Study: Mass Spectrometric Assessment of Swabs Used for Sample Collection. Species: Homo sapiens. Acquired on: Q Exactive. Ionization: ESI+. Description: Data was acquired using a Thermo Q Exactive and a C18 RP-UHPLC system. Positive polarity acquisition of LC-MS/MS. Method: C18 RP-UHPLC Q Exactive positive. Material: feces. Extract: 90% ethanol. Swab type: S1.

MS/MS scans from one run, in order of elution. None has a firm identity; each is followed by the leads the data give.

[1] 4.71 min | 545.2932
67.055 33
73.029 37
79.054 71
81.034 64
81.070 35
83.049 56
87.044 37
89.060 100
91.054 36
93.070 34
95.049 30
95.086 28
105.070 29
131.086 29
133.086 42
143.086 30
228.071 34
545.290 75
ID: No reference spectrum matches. Ranked ion formulas (unconfirmed): C27H45O11+, score 0.17; C25H46NaO11+, score 0.13. Small ions: 143.086 C11H11+, 131.086 C10H11+, 105.070 C8H9+, 95.086 C7H11+, 95.049 C6H7O+, 93.070 C7H9+, 91.054 C7H7+, 89.060 C4H9O2+, 87.044 C4H7O2+, 83.049 C5H7O+, 81.070 C6H9+, 81.034 C5H5O+, 79.054 C6H7+, 73.029 C3H5O2+, 67.055 C5H7+.

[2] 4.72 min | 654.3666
55.055 29 C4H7+
67.055 30 C5H7+
79.054 72 C6H7+
81.034 100 C5H5O+
81.070 42 C6H9+
83.049 73 C5H7O+
89.060 37 C4H9O2+
91.054 39 C7H7+
93.070 36 C7H9+
95.049 45 C6H7O+
95.086 28 C7H11+
105.070 40 C8H9+
107.049 23 C7H7O+
117.070 22 C9H9+
119.086 23 C9H11+
123.081 22 C8H11O+
131.086 40 C10H11+
149.096 21 C10H13O+
ID: Ion formula probably C28H57NNaO14+. Another ion of the same compound would help confirm this. Confidence 0.74.

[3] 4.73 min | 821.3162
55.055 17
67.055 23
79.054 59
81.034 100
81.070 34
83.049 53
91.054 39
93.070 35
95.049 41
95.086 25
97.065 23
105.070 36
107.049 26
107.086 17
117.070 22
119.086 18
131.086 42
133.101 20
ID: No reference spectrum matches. Formula: undetermined. Small ions: 131.086 C10H11+, 119.086 C9H11+, 117.070 C9H9+, 107.086 C8H11+, 107.049 C7H7O+, 105.070 C8H9+, 97.065 C6H9O+, 95.086 C7H11+, 95.049 C6H7O+, 93.070 C7H9+, 91.054 C7H7+, 83.049 C5H7O+, 81.070 C6H9+, 81.034 C5H5O+, 79.054 C6H7+, 67.055 C5H7+, 55.055 C4H7+.

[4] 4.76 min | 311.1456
71.050 2 C4H7O+
79.055 2 C6H7+
81.070 5 C6H9+
83.049 2 C5H7O+
91.054 2 C7H7+
93.070 2 C7H9+
95.085 2 C7H11+
105.070 2 C8H9+
107.086 2 C8H11+
123.117 9 C9H15+
133.101 5
141.016 13 C4H6NaO4+
147.044 2 C9H7O2+
151.112 4 C10H15O+
191.105 6 C10H16NaO2+
251.125 23 C12H20NaO4+ loss of C2H4O2
263.126 10 C13H20NaO4+ loss of CH4O2
311.147 100 C14H24NaO6+ precursor
ID: Ion formula probably C14H24NaO6+. Confidence 0.61.

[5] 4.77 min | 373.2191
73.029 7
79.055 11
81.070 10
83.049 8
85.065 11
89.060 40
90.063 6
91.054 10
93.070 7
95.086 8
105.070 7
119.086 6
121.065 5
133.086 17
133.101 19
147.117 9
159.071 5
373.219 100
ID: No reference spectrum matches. Ranked ion formulas (unconfirmed): C17H34NaO7+, score 0.12. Small ions: 147.117 C11H15+, 121.065 C8H9O+, 119.086 C9H11+, 105.070 C8H9+, 95.086 C7H11+, 93.070 C7H9+, 91.054 C7H7+, 89.060 C4H9O2+, 85.065 C5H9O+, 83.049 C5H7O+, 81.070 C6H9+, 79.055 C6H7+, 73.029 C3H5O2+.

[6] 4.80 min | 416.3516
79.054 3 C6H7+
81.070 8 C6H9+
87.044 3 C4H7O2+
89.060 40
90.063 4
93.070 2 C7H9+
95.049 2 C6H7O+
105.070 3 C8H9+
119.086 3 C9H11+
126.128 2 C8H16N+
133.086 16
133.101 7
135.117 2 C10H15+
161.132 9 C12H17+
255.211 6 C19H27+
273.222 8 C19H29O+
398.341 11 C27H44NO+ loss of H2O
416.353 100 C27H46NO2+ precursor
ID: Tentatively Tomatidine, CC1CCC2(NC1)OC1CC3C4CCC5CC(O)CCC5(C)C4CCC3(C)C1C2C or a related isomer (C27H45NO2, [M+H]+). Confidence 0.69.
Ranked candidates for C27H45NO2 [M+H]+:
Tomatidine, CC1CCC2(NC1)OC1CC3C4CCC5CC(O)CCC5(C)C4CCC3(C)C1C2C 0.21
C=C(CN)CCC1OC2CC3C4CCC5CC(O)CCC5(C)C4CCC3(C)C2C1C 0.04
other 0.75

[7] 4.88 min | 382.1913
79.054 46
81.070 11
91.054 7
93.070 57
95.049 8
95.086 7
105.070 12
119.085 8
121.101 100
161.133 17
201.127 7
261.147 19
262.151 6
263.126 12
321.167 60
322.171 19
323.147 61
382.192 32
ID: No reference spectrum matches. Formula: undetermined. Small ions: 161.133 C12H17+, 121.101 C9H13+, 119.085 C9H11+, 105.070 C8H9+, 95.086 C7H11+, 95.049 C6H7O+, 93.070 C7H9+, 91.054 C7H7+, 81.070 C6H9+, 79.054 C6H7+.

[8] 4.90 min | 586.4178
59.050 50 C3H7O+
67.055 15 C5H7+
73.029 16 C3H5O2+
79.054 24 C6H7+
81.034 26 C5H5O+
81.070 21 C6H9+
83.049 22 C5H7O+
87.044 17 C4H7O2+
89.060 66 C4H9O2+
91.054 16 C7H7+
93.070 13 C7H9+
95.049 17 C6H7O+
95.086 16 C7H11+
105.070 16 C8H9+
133.086 31
171.138 15 C10H19O2+
225.185 100 C14H25O2+
243.195 17 C14H27O3+
ID: Ion C28H60NO11+, likely [M+NH4]+ of C28H56O11; structure open. Confidence 0.88.

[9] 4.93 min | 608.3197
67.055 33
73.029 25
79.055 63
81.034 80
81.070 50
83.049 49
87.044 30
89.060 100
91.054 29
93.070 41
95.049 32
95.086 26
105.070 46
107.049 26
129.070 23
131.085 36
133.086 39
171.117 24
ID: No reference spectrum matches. Ranked ion formulas (unconfirmed): C28H51NO11P+, score 0.40; C35H46NO8+, score 0.10. Small ions: 171.117 C13H15+, 131.085 C10H11+, 129.070 C10H9+, 107.049 C7H7O+, 105.070 C8H9+, 95.086 C7H11+, 95.049 C6H7O+, 93.070 C7H9+, 91.054 C7H7+, 89.060 C4H9O2+, 87.044 C4H7O2+, 83.049 C5H7O+, 81.070 C6H9+, 81.034 C5H5O+, 79.055 C6H7+, 73.029 C3H5O2+, 67.055 C5H7+.

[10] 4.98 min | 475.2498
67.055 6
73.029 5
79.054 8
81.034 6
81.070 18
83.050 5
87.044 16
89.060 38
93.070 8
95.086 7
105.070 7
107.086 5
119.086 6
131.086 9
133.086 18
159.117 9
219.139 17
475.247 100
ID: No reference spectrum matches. Formula: undetermined. Small ions: 159.117 C12H15+, 131.086 C10H11+, 119.086 C9H11+, 107.086 C8H11+, 105.070 C8H9+, 95.086 C7H11+, 93.070 C7H9+, 89.060 C4H9O2+, 87.044 C4H7O2+, 83.050 C5H7O+, 81.070 C6H9+, 81.034 C5H5O+, 79.054 C6H7+, 73.029 C3H5O2+, 67.055 C5H7+.

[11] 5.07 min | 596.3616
67.055 15 C5H7+
73.029 16 C3H5O2+
79.054 27 C6H7+
81.034 31 C5H5O+
81.070 24 C6H9+
83.049 29 C5H7O+
87.044 16 C4H7O2+
89.060 41 C4H9O2+
91.054 14 C7H7+
95.049 17 C6H7O+
95.086 15 C7H11+
105.070 17 C8H9+
133.086 22
180.102 100 C10H14NO2+
181.105 15
215.128 57 C11H19O4+
225.185 29 C14H25O2+
303.170 17
ID: Ion formula probably C28H54NO12+. A better scan would help confirm this. Confidence 0.73.

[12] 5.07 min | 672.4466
67.055 38 C5H7+
79.054 70 C6H7+
81.034 100 C5H5O+
81.070 54 C6H9+
83.049 70 C5H7O+
87.044 21 C4H7O2+
89.060 69
91.054 48 C7H7+
93.070 38 C7H9+
95.049 43 C6H7O+
95.086 38 C7H11+
105.070 47 C8H9+
107.049 25 C7H7O+
117.070 30 C9H9+
123.080 22 C8H11O+
131.086 40 C10H11+
133.086 38
241.180 64 C14H25O3+
ID: Ion formula probably C39H62NO8+. Confidence 0.51.

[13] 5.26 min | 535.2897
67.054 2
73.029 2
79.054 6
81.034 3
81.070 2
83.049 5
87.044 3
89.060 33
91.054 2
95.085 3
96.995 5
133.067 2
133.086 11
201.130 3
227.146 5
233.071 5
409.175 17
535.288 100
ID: Ion formula probably C24H46NaO11+. The selected precursor is its M+2 isotope peak. Confidence 0.65.

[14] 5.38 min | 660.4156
57.070 3
79.054 4 C6H7+
81.034 5 C5H5O+
83.049 3
87.044 5 C4H7O2+
89.060 12 C4H9O2+
103.039 15 C4H7O3+
133.086 7
171.138 100 C10H19O2+
172.141 5
ID: [M+NH4]+ of C30H58O14; best candidate, uncertain: CCCCCCCC(=O)OCCOCCOCCOCCOCCOCCOCCOCCOCCOCCOCC(=O)O. Confidence 0.69.
Ranked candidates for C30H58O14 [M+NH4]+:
CCCCCCCC(=O)OCCOCCOCCOCCOCCOCCOCCOCCOCCOCCOCC(=O)O 0.69
other 0.31

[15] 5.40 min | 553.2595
67.055 19 C5H7+
79.054 19 C6H7+
89.060 53 C4H9O2+
91.054 24 C7H7+
93.070 19 C7H9+
105.070 23 C8H9+
119.086 19 C9H11+
131.086 27 C10H11+
133.086 25
145.101 18 C11H13+
171.138 100 C10H19O2+
173.133 25 C13H17+
299.110 23 C12H20NaO7+
313.179 20 C18H26NaO3+
373.199 35 C20H30NaO5+
433.220 53 C22H34NaO7+
493.240 62 C24H38NaO9+ loss of C2H4O2
553.260 78 C26H42NaO11+ precursor
ID: Ion C26H42NaO11+, likely [M+Na]+ of C26H42O11; structure open. A better scan would help confirm this. Confidence 0.76.

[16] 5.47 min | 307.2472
57.070 25 C4H9+
69.070 12 C5H9+
71.086 42 C5H11+
79.054 11 C6H7+
81.070 20 C6H9+
87.044 13 C4H7O2+
89.060 100 C4H9O2+
93.070 14 C7H9+
95.086 22 C7H11+
105.070 7 C8H9+
107.070 6 C4H11O3+
109.101 13 C8H13+
119.085 7 C9H11+
133.086 24
133.102 11
185.137 21
195.123 6 C8H19O5+
249.182 6
ID: Tentatively CCCCCCCCOCCOCCOCCOCCO or a related isomer (C16H34O5, [M+H]+). Confidence 0.50.
Ranked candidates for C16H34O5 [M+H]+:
CCCCCCCCOCCOCCOCCOCCO 0.42
other 0.58

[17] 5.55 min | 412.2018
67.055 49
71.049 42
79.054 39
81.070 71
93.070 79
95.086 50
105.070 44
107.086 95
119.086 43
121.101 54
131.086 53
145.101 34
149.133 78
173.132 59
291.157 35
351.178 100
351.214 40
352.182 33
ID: Ion formula probably C19H32NaO8+. The selected precursor is its M+1 isotope peak. Confidence 0.71.

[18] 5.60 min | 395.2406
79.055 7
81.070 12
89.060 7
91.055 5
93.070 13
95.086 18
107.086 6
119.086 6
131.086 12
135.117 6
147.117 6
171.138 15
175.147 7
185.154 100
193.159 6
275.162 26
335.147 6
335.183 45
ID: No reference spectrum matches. Formula: undetermined. Small ions: 171.138 C10H19O2+, 147.117 C11H15+, 135.117 C10H15+, 131.086 C10H11+, 119.086 C9H11+, 107.086 C8H11+, 95.086 C7H11+, 93.070 C7H9+, 91.055 C7H7+, 89.060 C4H9O2+, 81.070 C6H9+, 79.055 C6H7+.

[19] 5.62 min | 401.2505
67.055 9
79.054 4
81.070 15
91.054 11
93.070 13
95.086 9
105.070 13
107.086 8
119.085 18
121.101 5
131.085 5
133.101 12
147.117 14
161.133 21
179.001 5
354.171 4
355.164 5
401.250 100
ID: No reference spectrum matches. Ranked ion formulas (unconfirmed): C25H37O2S+, score 0.70. Assuming C25H37O2S+: fragments: 161.133 C12H17+, 147.117 C11H15+, 131.085 C10H11+, 121.101 C9H13+, 119.085 C9H11+, 107.086 C8H11+, 105.070 C8H9+, 95.086 C7H11+, 93.070 C7H9+, 91.054 C7H7+, 81.070 C6H9+, 79.054 C6H7+, 67.055 C5H7+.

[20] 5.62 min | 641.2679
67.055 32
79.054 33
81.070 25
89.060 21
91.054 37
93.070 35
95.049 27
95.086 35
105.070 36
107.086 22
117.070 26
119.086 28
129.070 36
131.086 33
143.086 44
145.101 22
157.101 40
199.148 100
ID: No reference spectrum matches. Formula: undetermined. Small ions: 157.101 C12H13+, 145.101 C11H13+, 143.086 C11H11+, 131.086 C10H11+, 129.070 C10H9+, 119.086 C9H11+, 117.070 C9H9+, 107.086 C8H11+, 105.070 C8H9+, 95.086 C7H11+, 95.049 C6H7O+, 93.070 C7H9+, 91.054 C7H7+, 89.060 C4H9O2+, 81.070 C6H9+, 79.054 C6H7+, 67.055 C5H7+.

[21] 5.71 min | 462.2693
89.060 100 C4H9O2+
95.049 20 C6H7O+
99.044 12 C5H7O2+
119.086 12 C9H11+
131.085 18 C10H11+
133.086 46
143.034 78 C6H7O4+
145.050 68 C6H9O4+
145.101 18 C11H13+
147.117 30 C11H15+
163.148 11 C12H19+
177.112 10
187.148 25 C14H19+
205.159 57 C14H21O+
206.996 12
225.007 38
265.180 31 C16H25O3+
325.201 10 C18H29O5+
ID: Ion formula probably C22H40NO9+. Confidence 0.60.

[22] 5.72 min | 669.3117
67.055 7 C5H7+
79.054 16 C6H7+
81.034 20 C5H5O+
81.070 7 C6H9+
83.049 13 C5H7O+
87.044 7 C4H7O2+
89.060 20 C4H9O2+
91.054 11 C7H7+
93.070 9 C7H9+
95.049 9 C6H7O+
105.070 9 C8H9+
131.086 8 C10H11+
133.086 9
489.340 100 C24H50NaO8+
490.343 14
543.350 31 C27H52NaO9+
571.345 32 C28H52NaO10+ loss of H2O4S
589.356 7 C28H54NaO11+ loss of SO3
ID: Ion C28H54NaO14S+, likely [M+Na]+ of C28H54O14S; structure open. Another ion of the same compound would help confirm this. Confidence 0.83.

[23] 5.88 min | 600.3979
57.070 11 C4H9+
71.086 7 C5H11+
79.055 12 C6H7+
81.034 9 C5H5O+
81.070 10 C6H9+
83.049 8 C5H7O+
85.101 8 C6H13+
87.044 60 C4H7O2+
89.060 45 C4H9O2+
91.054 9 C7H7+
93.070 8 C7H9+
95.085 9 C7H11+
105.070 11 C8H9+
119.086 8 C9H11+
129.070 7 C10H9+
131.086 14 C10H11+
133.086 22
171.138 100 C10H19O2+
ID: Ion C28H58NO12+, likely [M+NH4]+ of C28H54O12; structure open. Confidence 0.90.
Ranked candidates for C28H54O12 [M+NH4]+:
CCCCCCCC(=O)OCCOCCOCCOCCOCCOCCOCCOCCOCCOC(C)=O 0.10
CCCCCCCC(=O)OCCOCCOCCOCCOCCOCCOCCOCCOCCC(=O)OC 0.09
CCCCC(CC)C(=O)OCCOCCOCCOCCOCCOCCOCCOCCOCCOC(C)=O 0.05
other 0.76

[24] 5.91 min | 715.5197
57.034 13 C3H5O+
59.050 100 C3H7O+
67.055 4 C5H7+
79.054 8 C6H7+
81.034 9 C5H5O+
81.070 6 C6H9+
83.049 6 C5H7O+
87.044 5 C4H7O2+
89.060 12 C4H9O2+
91.054 5 C7H7+
95.049 5 C6H7O+
97.065 4 C6H9O+
105.070 6 C8H9+
115.075 9 C6H11O2+
117.091 28 C6H13O2+
131.086 5 C10H11+
133.086 6
175.133 8 C9H19O3+
ID: [M+H]+ of C36H74O13; best candidate, uncertain: PPG (12), CC(O)COC(C)COC(C)COC(C)COC(C)COC(C)COC(C)COC(C)COC(C)COC(C)COC(C)COC(C)CO. A better scan would help confirm this. Confidence 0.50.
Ranked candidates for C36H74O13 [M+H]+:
PPG (12), CC(O)COC(C)COC(C)COC(C)COC(C)COC(C)COC(C)COC(C)COC(C)COC(C)COC(C)COC(C)CO 0.50
other 0.50

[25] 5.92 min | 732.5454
57.034 14 C3H5O+
59.050 100 C3H7O+
79.054 14 C6H7+
81.034 23 C5H5O+
81.070 13 C6H9+
83.049 11 C5H7O+
87.044 13 C4H7O2+
89.060 38 C4H9O2+ (piece *COC(C)CO)
91.054 9 C7H7+
93.070 12 C7H9+
95.049 11 C6H7O+
95.086 10 C7H11+
115.075 11 C6H11O2+
117.091 39 C6H13O2+
133.086 18
175.133 17 C9H19O3+
325.273 10 C20H37O3+
326.277 14
ID: [M+NH4]+ of C36H74O13, probably PPG (12), CC(O)COC(C)COC(C)COC(C)COC(C)COC(C)COC(C)COC(C)COC(C)COC(C)COC(C)COC(C)CO. Likely class: Organooxygen compounds. Confidence 0.83.
Ranked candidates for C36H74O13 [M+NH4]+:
PPG (12), CC(O)COC(C)COC(C)COC(C)COC(C)COC(C)COC(C)COC(C)COC(C)COC(C)COC(C)COC(C)CO 0.83
other 0.17
